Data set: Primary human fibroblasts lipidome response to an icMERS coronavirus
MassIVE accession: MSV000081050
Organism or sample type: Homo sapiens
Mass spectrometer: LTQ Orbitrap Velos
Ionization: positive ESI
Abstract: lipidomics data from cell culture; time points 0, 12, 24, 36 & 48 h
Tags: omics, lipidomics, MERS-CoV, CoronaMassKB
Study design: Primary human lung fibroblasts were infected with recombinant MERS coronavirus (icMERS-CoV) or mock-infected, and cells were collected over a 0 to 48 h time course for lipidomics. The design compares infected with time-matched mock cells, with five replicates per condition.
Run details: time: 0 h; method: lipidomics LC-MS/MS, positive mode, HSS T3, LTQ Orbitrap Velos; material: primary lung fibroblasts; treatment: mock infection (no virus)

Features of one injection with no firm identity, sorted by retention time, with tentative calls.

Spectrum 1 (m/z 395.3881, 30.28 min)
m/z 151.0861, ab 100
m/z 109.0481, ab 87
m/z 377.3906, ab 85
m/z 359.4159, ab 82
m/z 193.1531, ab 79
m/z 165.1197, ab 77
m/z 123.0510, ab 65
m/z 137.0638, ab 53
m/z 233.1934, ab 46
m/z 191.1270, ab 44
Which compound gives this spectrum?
The ion is C26H51O2+. This scan alone may not settle the call. Some main peaks are unassigned, so the spectrum may be mixed.

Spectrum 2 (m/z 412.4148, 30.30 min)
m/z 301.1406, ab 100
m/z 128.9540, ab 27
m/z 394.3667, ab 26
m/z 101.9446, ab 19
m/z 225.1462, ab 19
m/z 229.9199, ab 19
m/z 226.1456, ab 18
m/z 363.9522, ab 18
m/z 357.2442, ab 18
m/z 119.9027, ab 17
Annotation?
Ion formula probably C26H54NO2+. This scan alone may not settle the call. Some main peaks are unassigned, so the spectrum may be mixed.

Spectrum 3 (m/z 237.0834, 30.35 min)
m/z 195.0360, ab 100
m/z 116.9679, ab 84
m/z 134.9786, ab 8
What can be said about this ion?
Reads as calcium adduct ion (CaC8H21O3S+).

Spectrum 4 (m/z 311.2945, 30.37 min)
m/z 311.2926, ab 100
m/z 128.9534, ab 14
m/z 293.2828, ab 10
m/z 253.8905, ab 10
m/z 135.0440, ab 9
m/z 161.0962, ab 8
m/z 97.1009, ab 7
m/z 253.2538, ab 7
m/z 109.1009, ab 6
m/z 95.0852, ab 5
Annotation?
Ion C20H39O2+, likely [M+H]+ of C20H38O2; structure open.

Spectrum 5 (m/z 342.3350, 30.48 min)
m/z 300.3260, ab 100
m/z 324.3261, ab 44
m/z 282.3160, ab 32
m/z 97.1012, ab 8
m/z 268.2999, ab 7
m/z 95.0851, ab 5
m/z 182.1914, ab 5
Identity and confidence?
Ion formula probably C21H44NO2+.
Peak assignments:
95.0851 C7H11+
97.1012 C7H13+
268.2999 C18H38N+ (loss of C3H6O2)
282.3160 C19H40N+ (loss of C2H4O2)
300.3260 C19H42NO+ (loss of C2H2O)
324.3261 C21H42NO+ (loss of H2O)

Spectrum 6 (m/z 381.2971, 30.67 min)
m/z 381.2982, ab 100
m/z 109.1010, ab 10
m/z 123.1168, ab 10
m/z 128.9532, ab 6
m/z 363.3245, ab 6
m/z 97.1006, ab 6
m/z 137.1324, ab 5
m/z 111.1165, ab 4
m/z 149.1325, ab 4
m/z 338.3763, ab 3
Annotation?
Ion formula probably C21H42NaO4+. This scan alone may not settle the call.
Peak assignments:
97.1006 C7H13+
109.1010 C8H13+
111.1165 C8H15+
123.1168 C9H15+
137.1324 C10H17+
149.1325 C11H17+
381.2982 C21H42NaO4+ (precursor)

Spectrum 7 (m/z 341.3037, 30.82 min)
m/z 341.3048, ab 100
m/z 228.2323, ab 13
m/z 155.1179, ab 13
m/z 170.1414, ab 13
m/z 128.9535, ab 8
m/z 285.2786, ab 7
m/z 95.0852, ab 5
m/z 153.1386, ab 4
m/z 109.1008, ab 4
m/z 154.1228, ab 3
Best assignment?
Ion formula probably C21H41O3+.

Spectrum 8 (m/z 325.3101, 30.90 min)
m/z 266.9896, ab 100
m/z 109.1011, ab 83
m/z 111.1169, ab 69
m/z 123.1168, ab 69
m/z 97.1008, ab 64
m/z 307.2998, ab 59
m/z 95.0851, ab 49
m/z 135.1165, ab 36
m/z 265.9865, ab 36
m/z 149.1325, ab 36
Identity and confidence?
Ion C21H41O2+, likely [M+H]+ of C21H40O2; structure open.
Peak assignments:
95.0851 C7H11+
97.1008 C7H13+
109.1011 C8H13+
111.1169 C8H15+
123.1168 C9H15+
135.1165 C10H15+
149.1325 C11H17+
307.2998 C21H39O+ (loss of H2O)

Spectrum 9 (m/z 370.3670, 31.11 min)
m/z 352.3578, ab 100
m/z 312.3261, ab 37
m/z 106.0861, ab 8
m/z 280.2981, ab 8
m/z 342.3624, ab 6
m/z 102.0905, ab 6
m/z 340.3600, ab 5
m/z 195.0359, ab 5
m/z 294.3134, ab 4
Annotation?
Ion C23H48NO2+, likely [M+H]+ of C23H47NO2; structure open.
Peak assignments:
102.0905 C5H12NO+
106.0861 C4H12NO2+
312.3261 C20H42NO+ (loss of C3H6O)
352.3578 C23H46NO+ (loss of H2O)

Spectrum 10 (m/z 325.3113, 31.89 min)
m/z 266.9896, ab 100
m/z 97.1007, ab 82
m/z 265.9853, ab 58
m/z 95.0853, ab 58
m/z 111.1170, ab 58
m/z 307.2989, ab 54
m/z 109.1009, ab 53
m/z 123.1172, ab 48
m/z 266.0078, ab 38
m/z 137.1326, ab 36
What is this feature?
Ion C21H41O2+, likely [M+H]+ of C21H40O2; structure open.
Peak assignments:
95.0853 C7H11+
97.1007 C7H13+
109.1009 C8H13+
111.1170 C8H15+
123.1172 C9H15+
137.1326 C10H17+
307.2989 C21H39O+ (loss of H2O)

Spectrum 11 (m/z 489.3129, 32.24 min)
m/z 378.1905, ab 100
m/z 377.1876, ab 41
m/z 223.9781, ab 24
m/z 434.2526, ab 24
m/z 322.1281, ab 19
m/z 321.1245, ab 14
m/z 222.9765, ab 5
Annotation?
The ion is C29H46O4P+. This scan alone may not settle the call. Some main peaks are unassigned, so the spectrum may be mixed.

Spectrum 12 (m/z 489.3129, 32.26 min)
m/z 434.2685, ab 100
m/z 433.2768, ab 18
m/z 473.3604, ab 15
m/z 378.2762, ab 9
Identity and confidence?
The ion is C29H46O4P+. This scan alone may not settle the call. Some main peaks are unassigned, so the spectrum may be mixed.

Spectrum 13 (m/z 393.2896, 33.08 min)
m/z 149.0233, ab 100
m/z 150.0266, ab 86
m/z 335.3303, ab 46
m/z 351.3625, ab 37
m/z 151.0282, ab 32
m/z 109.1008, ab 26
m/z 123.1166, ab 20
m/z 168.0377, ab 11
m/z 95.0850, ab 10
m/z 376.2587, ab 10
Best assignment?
By mass alone: 123.1166 C9H15+, 109.1008 C8H13+, 95.0850 C7H11+. Formula: undetermined. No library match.

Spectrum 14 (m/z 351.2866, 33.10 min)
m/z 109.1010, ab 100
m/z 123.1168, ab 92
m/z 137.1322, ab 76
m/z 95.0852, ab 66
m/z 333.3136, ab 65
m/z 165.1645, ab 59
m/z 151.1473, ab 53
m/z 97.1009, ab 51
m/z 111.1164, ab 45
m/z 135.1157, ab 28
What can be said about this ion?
By mass alone: 137.1322 C10H17+, 123.1168 C9H15+, 111.1164 C8H15+, 109.1010 C8H13+, 97.1009 C7H13+, 95.0852 C7H11+. Formula: undetermined. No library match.

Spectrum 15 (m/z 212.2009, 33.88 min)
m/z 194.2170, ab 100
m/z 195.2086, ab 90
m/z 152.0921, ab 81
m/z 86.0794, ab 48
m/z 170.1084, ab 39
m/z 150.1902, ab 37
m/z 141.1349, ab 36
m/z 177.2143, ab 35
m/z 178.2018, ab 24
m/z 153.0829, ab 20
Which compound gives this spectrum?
Ion formula probably C13H26NO+. This scan alone may not settle the call. Some main peaks are unassigned, so the spectrum may be mixed.

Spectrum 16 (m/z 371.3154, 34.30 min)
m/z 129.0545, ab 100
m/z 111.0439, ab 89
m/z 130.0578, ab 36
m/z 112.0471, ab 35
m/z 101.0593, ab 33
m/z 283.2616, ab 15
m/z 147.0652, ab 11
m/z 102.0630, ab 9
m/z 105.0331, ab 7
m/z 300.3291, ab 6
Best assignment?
[M+H]+ of C22H42O4; probably Di(2-ethylhexyl) adipate, CCCCC(CC)COC(=O)CCCCC(=O)OCC(CC)CCCC or a near isomer. Likely class: Fatty Acyls.
Chance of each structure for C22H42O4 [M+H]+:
Di(2-ethylhexyl) adipate, CCCCC(CC)COC(=O)CCCCC(=O)OCC(CC)CCCC, p=0.42
none of these, p=0.58
Peak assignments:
101.0593 C5H9O2+
105.0331 C7H5O+
111.0439 C6H7O2+
129.0545 C6H9O3+
147.0652 C6H11O4+

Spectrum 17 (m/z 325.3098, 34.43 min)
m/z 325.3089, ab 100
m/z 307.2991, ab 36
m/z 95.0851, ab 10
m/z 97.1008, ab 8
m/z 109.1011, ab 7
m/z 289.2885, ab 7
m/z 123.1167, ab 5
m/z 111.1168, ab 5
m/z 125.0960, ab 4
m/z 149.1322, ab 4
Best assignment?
Ion C21H41O2+, likely [M+H]+ of C21H40O2; structure open. Likely class: Fatty Acyls.
Peak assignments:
95.0851 C7H11+
97.1008 C7H13+
109.1011 C8H13+
111.1168 C8H15+
123.1167 C9H15+
125.0960 C8H13O+
149.1322 C11H17+
289.2885 C21H37+ (loss of 2 H2O)
307.2991 C21H39O+ (loss of H2O)
325.3089 C21H41O2+ (precursor)

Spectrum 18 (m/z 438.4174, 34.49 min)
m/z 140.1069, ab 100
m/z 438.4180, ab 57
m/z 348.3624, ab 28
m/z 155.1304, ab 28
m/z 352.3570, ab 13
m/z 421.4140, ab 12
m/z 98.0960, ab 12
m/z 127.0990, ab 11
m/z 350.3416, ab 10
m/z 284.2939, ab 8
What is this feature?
By mass alone: 140.1069 C8H14NO+, 98.0960 C6H12N+. Formula: undetermined. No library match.

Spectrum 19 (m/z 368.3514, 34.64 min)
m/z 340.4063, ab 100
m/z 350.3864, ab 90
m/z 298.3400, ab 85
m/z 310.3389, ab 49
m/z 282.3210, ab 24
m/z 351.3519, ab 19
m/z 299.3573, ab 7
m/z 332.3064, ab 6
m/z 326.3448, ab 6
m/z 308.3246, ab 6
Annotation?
The ion is C23H46NO2+. This scan alone may not settle the call. Some main peaks are unassigned, so the spectrum may be mixed.

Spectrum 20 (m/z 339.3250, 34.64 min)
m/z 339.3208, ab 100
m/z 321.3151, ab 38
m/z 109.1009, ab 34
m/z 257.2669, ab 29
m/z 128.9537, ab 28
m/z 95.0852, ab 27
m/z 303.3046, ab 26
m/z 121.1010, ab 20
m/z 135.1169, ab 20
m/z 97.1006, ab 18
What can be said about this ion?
Ion C22H43O2+, likely [M+H]+ of C22H42O2; structure open. Likely class: Fatty Acyls.
Peak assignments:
95.0852 C7H11+
97.1006 C7H13+
109.1009 C8H13+
121.1010 C9H13+
135.1169 C10H15+
303.3046 C22H39+ (loss of 2 H2O)
321.3151 C22H41O+ (loss of H2O)

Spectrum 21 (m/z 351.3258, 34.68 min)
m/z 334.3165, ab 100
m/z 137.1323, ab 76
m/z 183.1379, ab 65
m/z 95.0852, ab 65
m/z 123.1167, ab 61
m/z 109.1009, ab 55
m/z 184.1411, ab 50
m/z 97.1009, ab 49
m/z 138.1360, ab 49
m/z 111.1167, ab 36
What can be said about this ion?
The ion is C23H43O2+. This scan alone may not settle the call.
Peak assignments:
95.0852 C7H11+
97.1009 C7H13+
109.1009 C8H13+
111.1167 C8H15+
123.1167 C9H15+
137.1323 C10H17+
183.1379 C11H19O2+

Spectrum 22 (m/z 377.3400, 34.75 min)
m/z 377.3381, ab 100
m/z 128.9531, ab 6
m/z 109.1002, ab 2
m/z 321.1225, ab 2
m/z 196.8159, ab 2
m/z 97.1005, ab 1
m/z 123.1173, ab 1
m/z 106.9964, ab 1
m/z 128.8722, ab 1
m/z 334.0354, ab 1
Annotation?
By mass alone: 123.1173 C9H15+, 97.1005 C7H13+. Formula: undetermined. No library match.

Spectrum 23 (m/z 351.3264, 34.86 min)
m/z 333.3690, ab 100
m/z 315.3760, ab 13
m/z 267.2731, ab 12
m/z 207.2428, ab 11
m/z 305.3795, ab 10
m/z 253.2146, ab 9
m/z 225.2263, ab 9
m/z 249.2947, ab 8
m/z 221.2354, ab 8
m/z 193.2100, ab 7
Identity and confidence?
The ion is C23H43O2+. This scan alone may not settle the call. Some main peaks are unassigned, so the spectrum may be mixed.

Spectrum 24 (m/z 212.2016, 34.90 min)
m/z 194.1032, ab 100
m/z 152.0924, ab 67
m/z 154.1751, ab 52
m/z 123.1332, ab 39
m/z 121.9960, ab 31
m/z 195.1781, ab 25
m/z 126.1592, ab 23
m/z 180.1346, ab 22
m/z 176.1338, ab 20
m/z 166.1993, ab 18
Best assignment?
Ion formula probably C13H26NO+. This scan alone may not settle the call. Some main peaks are unassigned, so the spectrum may be mixed.

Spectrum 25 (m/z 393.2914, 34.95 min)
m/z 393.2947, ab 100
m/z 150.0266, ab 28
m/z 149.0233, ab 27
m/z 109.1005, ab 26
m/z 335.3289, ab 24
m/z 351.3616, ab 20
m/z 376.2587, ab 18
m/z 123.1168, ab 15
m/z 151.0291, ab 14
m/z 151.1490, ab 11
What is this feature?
By mass alone: 123.1168 C9H15+, 109.1005 C8H13+. Formula: undetermined. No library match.

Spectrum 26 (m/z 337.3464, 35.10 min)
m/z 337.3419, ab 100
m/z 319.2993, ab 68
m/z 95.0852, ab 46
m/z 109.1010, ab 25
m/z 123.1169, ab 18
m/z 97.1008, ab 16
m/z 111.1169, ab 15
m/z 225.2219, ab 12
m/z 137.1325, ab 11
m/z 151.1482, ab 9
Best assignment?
By mass alone: 151.1482 C11H19+, 137.1325 C10H17+, 123.1169 C9H15+, 111.1169 C8H15+, 109.1010 C8H13+, 97.1008 C7H13+, 95.0852 C7H11+. Formula: undetermined. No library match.

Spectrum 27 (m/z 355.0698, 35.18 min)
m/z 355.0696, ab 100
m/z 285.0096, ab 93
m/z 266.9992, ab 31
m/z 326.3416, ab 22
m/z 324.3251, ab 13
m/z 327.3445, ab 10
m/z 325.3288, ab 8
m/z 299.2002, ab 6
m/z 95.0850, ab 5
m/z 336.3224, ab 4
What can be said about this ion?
Reads as siloxane background ion.

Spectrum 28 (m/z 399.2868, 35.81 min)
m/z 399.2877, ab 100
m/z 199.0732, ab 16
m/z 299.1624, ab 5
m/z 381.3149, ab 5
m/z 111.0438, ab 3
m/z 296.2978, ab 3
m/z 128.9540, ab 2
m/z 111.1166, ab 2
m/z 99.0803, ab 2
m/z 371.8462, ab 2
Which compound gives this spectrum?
By mass alone: 111.1166 C8H15+, 111.0438 C6H7O2+, 99.0803 C6H11O+. Formula candidates: C24H40NaO3+ (60% of fragment height). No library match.

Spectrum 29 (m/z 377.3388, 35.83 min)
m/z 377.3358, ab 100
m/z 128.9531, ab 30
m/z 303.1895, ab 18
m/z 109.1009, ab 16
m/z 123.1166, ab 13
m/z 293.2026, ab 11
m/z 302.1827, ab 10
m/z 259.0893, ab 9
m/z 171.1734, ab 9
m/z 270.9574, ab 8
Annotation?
By mass alone: 123.1166 C9H15+, 109.1009 C8H13+. Formula: undetermined. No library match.

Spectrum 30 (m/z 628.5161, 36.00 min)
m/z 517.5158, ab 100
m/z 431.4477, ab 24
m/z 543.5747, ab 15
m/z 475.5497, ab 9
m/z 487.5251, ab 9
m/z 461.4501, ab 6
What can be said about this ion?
Reads as inorganic or metal-containing ion.

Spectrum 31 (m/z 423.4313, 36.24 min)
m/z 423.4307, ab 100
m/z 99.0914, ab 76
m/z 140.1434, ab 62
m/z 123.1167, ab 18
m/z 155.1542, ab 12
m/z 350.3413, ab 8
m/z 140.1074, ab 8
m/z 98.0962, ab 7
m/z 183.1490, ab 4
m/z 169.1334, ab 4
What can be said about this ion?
Tentatively N-(2,2,6,6-tetramethylpiperidin-4-yl)octadecanamide, CCCCCCCCCCCCCCCCCC(=O)NC1CC(C)(C)NC(C)(C)C1 or a related isomer (C27H54N2O, [M+H]+).
Chance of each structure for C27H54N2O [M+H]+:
N-(2,2,6,6-tetramethylpiperidin-4-yl)octadecanamide, CCCCCCCCCCCCCCCCCC(=O)NC1CC(C)(C)NC(C)(C)C1, p=0.65
none of these, p=0.35
Peak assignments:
98.0962 C6H12N+
99.0914 C5H11N2+
123.1167 C9H15+
140.1074 C8H14NO+
140.1434 C9H18N+
155.1542 C9H19N2+
169.1334 C9H17N2O+
183.1490 C10H19N2O+
350.3413 C23H44NO+ (loss of C4H11N)
423.4307 C27H55N2O+ (precursor)

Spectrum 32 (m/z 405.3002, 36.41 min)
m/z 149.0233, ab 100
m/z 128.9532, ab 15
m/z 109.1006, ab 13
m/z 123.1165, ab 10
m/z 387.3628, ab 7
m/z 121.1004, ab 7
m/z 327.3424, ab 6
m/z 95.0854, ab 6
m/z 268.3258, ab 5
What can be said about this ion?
Ion formula probably C25H41O4+. Likely class: Benzene and substituted derivatives.
Peak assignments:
95.0854 C7H11+
109.1006 C8H13+
121.1004 C9H13+
123.1165 C9H15+
149.0233 C8H5O3+

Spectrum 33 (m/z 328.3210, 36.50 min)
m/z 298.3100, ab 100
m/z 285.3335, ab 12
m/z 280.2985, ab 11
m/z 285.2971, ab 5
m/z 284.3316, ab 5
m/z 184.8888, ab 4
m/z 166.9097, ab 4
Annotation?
Ion formula probably C20H42NO2+. This scan alone may not settle the call.
Chance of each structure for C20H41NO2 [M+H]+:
N,N-Dimethylsphingosine, CCCCCCCCCCCCCC=CC(O)C(CO)N(C)C, p=0.14
none of these, p=0.86
Peak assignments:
280.2985 C19H38N+ (loss of CH4O2)
284.3316 C19H42N+ (loss of CO2)
298.3100 C19H40NO+ (loss of CH2O)

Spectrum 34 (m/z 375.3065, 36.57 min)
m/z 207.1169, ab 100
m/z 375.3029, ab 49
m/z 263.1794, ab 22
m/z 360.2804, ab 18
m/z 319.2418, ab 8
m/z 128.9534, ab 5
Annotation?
Ion formula probably C28H39+.
Peak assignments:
207.1169 C16H15+
263.1794 C20H23+
319.2418 C24H31+ (loss of C4H8)
360.2804 C27H36+•
375.3029 C28H39+ (precursor)
